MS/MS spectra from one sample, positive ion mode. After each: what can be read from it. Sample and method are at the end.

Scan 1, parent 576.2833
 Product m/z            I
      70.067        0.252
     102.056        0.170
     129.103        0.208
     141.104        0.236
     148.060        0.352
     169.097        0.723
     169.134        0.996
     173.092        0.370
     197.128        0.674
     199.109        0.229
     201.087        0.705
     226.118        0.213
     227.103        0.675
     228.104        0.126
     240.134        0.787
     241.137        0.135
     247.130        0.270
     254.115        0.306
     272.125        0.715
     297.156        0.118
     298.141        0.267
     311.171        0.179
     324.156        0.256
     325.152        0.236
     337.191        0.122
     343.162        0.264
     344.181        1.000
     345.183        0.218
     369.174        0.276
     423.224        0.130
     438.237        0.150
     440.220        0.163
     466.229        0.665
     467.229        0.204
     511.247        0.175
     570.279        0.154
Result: Small ions: 173.092 C7H13N2O3+, 169.134 C9H17N2O+, 169.097 C8H13N2O2+. tR 3.4 min.

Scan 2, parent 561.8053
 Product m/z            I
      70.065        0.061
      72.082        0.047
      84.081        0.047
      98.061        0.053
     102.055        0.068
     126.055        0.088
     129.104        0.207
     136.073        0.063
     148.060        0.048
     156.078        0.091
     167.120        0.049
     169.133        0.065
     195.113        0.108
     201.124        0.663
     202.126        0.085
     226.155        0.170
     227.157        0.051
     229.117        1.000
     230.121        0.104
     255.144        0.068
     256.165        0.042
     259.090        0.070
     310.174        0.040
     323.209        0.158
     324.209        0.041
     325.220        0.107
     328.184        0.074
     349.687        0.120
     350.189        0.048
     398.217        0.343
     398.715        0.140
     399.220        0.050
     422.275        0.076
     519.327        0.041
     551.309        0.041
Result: Small ions: 126.055 C6H8NO2+, 102.055 C4H8NO2+, 70.065 C4H8N+. tR 3.4 min.

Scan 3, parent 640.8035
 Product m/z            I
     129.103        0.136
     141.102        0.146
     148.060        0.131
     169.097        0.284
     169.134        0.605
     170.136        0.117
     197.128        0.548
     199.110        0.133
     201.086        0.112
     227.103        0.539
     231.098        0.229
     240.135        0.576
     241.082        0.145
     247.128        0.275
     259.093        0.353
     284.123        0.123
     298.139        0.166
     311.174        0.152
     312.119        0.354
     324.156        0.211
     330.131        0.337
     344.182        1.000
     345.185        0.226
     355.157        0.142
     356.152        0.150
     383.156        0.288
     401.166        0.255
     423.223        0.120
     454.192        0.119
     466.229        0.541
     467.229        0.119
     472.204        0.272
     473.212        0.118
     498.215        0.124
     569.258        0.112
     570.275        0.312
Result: Small ions: 169.134 C9H17N2O+, 169.097 C8H13N2O2+, 129.103 C6H13N2O+. tR 3.4 min.

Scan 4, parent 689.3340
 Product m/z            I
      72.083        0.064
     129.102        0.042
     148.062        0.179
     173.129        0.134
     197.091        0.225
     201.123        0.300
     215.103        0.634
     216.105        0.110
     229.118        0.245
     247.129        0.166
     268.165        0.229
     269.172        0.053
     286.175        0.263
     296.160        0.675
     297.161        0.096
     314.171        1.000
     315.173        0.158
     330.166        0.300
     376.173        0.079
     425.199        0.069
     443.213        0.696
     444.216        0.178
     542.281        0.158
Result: Small ions: 173.129 C8H17N2O2+, 148.062 C6H6N5+. tR 3.4 min.

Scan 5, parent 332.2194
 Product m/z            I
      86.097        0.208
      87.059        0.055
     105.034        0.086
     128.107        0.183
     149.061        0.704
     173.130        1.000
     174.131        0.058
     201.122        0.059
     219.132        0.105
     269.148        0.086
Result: Best ion formula, uncertain: C15H30N3O5+. A better scan would help confirm this. tR 3.6 min.

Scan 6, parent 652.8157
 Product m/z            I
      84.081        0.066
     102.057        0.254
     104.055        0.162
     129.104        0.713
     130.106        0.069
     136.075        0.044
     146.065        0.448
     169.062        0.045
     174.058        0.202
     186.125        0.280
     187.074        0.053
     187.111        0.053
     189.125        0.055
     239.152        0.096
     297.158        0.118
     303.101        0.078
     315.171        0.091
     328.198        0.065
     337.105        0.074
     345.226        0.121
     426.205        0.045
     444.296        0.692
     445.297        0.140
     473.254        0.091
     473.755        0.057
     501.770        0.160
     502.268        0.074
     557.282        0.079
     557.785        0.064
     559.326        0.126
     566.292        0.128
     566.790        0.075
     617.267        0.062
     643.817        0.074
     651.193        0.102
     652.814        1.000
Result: Small ions: 136.075 C8H10NO+, 84.081 C5H10N+. tR 3.6 min.

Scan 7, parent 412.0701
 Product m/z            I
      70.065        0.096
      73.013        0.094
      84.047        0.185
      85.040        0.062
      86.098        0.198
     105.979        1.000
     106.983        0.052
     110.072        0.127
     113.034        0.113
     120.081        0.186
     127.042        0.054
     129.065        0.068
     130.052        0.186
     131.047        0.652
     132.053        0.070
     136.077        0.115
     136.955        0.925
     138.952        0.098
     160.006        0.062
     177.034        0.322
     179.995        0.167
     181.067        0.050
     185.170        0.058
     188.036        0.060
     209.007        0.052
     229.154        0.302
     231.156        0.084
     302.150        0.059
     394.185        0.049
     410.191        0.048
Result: Small ions: 129.065 C5H9N2O2+, 120.081 C8H10N+, 85.040 C3H5N2O+, 70.065 C4H8N+. Often a marker: 120.081 (phenylalanine immonium); isomers are possible. tR 3.6 min.

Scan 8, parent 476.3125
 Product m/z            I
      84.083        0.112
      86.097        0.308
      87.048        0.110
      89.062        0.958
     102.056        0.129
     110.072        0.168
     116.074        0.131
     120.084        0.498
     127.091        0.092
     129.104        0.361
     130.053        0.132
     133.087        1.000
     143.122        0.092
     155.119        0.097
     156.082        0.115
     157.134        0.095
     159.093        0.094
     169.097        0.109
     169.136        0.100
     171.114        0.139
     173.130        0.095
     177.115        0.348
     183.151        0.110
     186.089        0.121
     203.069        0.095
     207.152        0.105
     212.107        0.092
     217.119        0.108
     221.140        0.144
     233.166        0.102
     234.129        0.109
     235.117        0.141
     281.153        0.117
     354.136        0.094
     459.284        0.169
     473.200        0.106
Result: Small ions: 169.097 C8H13N2O2+, 157.134 C8H17N2O+, 156.082 C11H10N+, 86.097 C5H12N+. Often a marker: 86.097 (leucine or isoleucine immonium); isomers are possible. tR 3.6 min.

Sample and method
Source given for the study: food metagenome
Instrument: maXis
Preparation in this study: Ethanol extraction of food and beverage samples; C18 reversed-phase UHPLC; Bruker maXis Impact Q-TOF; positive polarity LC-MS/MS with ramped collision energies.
Extract: ethanol
Method: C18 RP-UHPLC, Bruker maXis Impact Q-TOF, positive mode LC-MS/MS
Material: food and beverage
Study: Global Foodomics dataset 3500
